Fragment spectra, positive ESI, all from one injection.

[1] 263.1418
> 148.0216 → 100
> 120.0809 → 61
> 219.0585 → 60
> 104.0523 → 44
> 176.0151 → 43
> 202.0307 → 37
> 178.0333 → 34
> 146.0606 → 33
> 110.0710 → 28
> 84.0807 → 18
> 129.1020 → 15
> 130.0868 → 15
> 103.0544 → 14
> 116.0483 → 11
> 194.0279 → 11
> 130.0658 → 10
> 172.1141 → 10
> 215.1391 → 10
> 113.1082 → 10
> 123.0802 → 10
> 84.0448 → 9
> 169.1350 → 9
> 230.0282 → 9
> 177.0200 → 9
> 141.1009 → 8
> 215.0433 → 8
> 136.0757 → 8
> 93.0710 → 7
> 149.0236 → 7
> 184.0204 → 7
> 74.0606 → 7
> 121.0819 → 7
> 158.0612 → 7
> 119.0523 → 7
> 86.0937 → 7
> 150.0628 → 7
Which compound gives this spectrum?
Composition C11H23N2O3S+; not identified further. A better scan would help confirm this. Much of the strong signal is not assigned to this ion. It comes off at 2.5 min.

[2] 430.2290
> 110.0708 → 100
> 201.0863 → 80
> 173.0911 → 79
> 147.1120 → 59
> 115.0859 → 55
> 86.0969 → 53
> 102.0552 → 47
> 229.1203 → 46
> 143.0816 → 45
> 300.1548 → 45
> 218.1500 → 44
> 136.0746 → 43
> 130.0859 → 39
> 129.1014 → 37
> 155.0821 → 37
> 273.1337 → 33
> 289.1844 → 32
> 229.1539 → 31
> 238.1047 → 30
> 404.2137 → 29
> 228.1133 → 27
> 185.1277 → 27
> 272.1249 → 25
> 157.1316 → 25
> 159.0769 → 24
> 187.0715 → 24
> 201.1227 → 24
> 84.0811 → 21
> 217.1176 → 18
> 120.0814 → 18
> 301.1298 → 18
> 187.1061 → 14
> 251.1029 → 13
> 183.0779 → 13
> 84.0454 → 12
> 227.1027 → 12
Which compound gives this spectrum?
C18H32N5O7+; most likely C18H31N5O7 as [M+H]+. No structure assigned. A better scan would help confirm this. Estimated probability 0.75. It comes off at 2.5 min.
Peaks: 84.0454: C4H6NO+; 84.0811: C5H10N+; 86.0969: C5H12N+; 102.0552: C4H8NO2+; 110.0708: C5H8N3+; 115.0859: C5H11N2O+; 120.0814: C8H10N+; 129.1014: C6H13N2O+; 130.0859: C6H12NO2+; 136.0746: C8H10NO+; 143.0816: C6H11N2O2+; 147.1120: C6H15N2O2+; 155.0821: C7H11N2O2+; 159.0769: C6H11N2O3+; 173.0911: C7H13N2O3+; 185.1277: C9H17N2O2+; 187.0715: C7H11N2O4+; 187.1061: C8H15N2O3+; 201.0863: C8H13N2O4+; 201.1227: C9H17N2O3+; 217.1176: C9H17N2O4+; 218.1500: C9H20N3O3+; 227.1027: C10H15N2O4+; 228.1133: C13H14N3O+; 229.1203: C15H17O2+; 229.1539: C11H21N2O3+; 273.1337: C13H21O6+; 289.1844: C12H25N4O4+; 300.1548: C13H22N3O5+; 404.2137: C16H30N5O7+ loss of C2H2

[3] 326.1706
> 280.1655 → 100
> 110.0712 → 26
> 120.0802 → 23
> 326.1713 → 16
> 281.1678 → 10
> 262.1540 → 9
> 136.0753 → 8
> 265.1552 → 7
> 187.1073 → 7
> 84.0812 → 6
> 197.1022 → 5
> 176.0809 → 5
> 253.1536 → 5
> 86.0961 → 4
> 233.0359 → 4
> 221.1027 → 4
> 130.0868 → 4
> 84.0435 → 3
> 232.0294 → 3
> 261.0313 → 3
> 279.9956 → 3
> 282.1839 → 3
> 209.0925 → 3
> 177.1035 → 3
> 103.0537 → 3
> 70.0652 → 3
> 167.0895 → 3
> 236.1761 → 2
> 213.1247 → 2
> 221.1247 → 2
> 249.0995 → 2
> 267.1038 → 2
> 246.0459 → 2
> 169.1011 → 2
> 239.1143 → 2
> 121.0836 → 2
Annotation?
C15H24N3O5+; most likely C15H23N3O5 as [M+H]+. No structure assigned. Estimated probability 0.70. It comes off at 2.5 min.
Chance of each structure for C15H23N3O5 [M+H]+: O=C(O)CCCCCCCC(=O)NC(Cc1cnc[nH]1)C(=O)O (in silico), p=0.18; something else, p=0.82
Peaks: 84.0812: C5H10N+; 110.0712: C5H8N3+; 120.0802: C8H10N+; 136.0753: C8H10NO+; 176.0809: C9H10N3O+; 187.1073: C8H15N2O3+; 253.1536: C13H21N2O3+ loss of C2H3NO2; 262.1540: C14H20N3O2+ loss of CH2O2 + H2O; 265.1552: C14H21N2O3+ loss of CH3NO2; 280.1655: C14H22N3O3+ loss of CH2O2; 326.1713: C15H24N3O5+ (precursor)

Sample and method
Species: Mus musculus
Mass spectrometer: maXis
Preparation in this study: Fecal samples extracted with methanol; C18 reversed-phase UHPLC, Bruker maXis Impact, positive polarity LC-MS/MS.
Extract: methanol
Method: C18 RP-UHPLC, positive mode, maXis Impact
Material: feces
Study: SEED Mouse Fecal
Repository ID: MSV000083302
